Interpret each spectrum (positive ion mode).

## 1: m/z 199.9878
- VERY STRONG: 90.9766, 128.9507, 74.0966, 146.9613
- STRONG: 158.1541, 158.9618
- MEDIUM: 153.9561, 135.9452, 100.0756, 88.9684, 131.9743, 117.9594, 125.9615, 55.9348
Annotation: Reads as inorganic or metal-containing ion. Confidence 0.80. It comes off at 7.1 min.

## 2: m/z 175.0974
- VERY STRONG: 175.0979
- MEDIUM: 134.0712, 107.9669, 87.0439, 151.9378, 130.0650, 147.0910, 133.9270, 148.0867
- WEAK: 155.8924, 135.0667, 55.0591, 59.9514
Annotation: Ion formula C9H11N4+; adduct and structure open. This ion alone may not settle the call. It comes off at 7.1 min.

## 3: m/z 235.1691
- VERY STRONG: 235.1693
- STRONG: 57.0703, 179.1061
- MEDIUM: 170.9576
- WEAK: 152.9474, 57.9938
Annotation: Tentatively 3,5-Ditert-butyl-4-hydroxybenzaldehyde, CC(C)(C)c1cc(C=O)cc(C(C)(C)C)c1O (C15H22O2, [M+H]+). Confidence 0.68. It comes off at 7.1 min.
Structure candidates for C15H22O2 [M+H]+, most likely first: 0.68 3,5-Ditert-butyl-4-hydroxybenzaldehyde, CC(C)(C)c1cc(C=O)cc(C(C)(C)C)c1O; 0.19 3,5-Di-tert-butylsalicylaldehyde, CC(C)(C)c1cc(C=O)c(O)c(C(C)(C)C)c1; 0.03 3,5-Di-tert-butylbenzoic acid, CC(C)(C)c1cc(C(=O)O)cc(C(C)(C)C)c1; 0.10 something else
Assigned peaks: m/z 57.0703 C4H9+; m/z 179.1061 C11H15O2+ (C4H8 lost); m/z 235.1693 precursor

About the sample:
MS platform: Q Exactive
Run details: run type: blank; method: C18 RP UHPLC positive, Q Exactive
Study: Neurogerm Core buffer-stored samples.
Repository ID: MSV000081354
